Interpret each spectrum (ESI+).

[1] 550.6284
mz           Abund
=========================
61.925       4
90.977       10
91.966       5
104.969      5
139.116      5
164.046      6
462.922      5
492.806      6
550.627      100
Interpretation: Likely inorganic or metal-containing ion. tR 6.3 min.

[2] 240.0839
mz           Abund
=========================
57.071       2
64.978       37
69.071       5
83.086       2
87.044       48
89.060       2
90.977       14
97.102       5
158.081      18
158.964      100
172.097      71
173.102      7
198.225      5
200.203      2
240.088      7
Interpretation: Not annotated. tR 6.3 min.

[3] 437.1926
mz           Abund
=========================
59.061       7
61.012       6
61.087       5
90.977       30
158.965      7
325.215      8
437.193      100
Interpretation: Best ion formula, uncertain: C24H30NaO6+. tR 7.3 min.

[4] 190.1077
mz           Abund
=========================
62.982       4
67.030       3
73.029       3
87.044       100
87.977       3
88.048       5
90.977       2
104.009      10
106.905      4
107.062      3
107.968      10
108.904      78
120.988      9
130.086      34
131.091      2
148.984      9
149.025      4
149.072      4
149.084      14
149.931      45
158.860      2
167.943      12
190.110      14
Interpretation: Composition C8H16NO4+; not identified further. Some main peaks are unassigned, so the spectrum may be mixed. tR 7.6 min.

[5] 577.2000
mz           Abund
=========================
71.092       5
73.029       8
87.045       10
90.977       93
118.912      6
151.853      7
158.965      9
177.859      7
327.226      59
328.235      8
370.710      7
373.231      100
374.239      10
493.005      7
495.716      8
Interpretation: Not annotated. tR 7.3 min.

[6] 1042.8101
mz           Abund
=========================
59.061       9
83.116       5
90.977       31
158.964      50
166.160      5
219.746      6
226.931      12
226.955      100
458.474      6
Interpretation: Probably not a sample metabolite as such: salt cluster ion, C15H11O26F6Na14+. tR 7.4 min.

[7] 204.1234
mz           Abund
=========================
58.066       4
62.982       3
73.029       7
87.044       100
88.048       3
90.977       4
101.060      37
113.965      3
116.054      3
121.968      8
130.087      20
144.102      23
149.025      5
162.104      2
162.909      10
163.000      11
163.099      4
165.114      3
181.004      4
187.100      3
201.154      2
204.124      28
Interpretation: Best ion formula, uncertain: C9H18NO4+. tR 7.6 min.
Peaks:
58.066: C3H8N+
73.029: C3H5O2+
87.044: C4H7O2+
101.060: C5H9O2+
130.087: C6H12NO2+
144.102: C7H14NO2+
204.124: precursor

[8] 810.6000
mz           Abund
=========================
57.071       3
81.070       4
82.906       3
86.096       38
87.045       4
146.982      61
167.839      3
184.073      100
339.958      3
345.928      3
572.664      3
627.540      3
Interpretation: Ion C46H85NO8P+, likely [M+H]+ of C46H84NO8P; structure open. Class: Glycerophospholipids. A better scan would help confirm this. tR 7.2 min.
Peaks:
86.096: C5H12N+
184.073: C5H15NO4P+

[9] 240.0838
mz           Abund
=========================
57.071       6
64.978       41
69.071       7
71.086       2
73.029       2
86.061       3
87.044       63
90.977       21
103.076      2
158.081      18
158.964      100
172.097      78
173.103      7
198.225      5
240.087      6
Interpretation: Not annotated. tR 7.2 min.

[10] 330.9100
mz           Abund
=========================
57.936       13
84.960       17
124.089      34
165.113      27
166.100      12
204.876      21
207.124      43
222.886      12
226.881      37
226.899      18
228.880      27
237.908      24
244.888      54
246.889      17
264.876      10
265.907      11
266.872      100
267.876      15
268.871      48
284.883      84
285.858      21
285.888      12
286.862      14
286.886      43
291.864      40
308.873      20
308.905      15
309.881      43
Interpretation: Likely inorganic or metal-containing ion. tR 7.7 min.

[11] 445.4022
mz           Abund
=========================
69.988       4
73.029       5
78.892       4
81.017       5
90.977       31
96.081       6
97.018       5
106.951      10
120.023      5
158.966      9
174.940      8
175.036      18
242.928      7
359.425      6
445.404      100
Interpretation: Unassigned. tR 6.4 min.

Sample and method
Acquired on: Q Exactive
Preparation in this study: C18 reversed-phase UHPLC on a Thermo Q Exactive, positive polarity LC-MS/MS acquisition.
Run details: method: C18 RP-UHPLC, positive mode, Q Exactive; run type: standard
Data set: ONR HumanStudy
MassIVE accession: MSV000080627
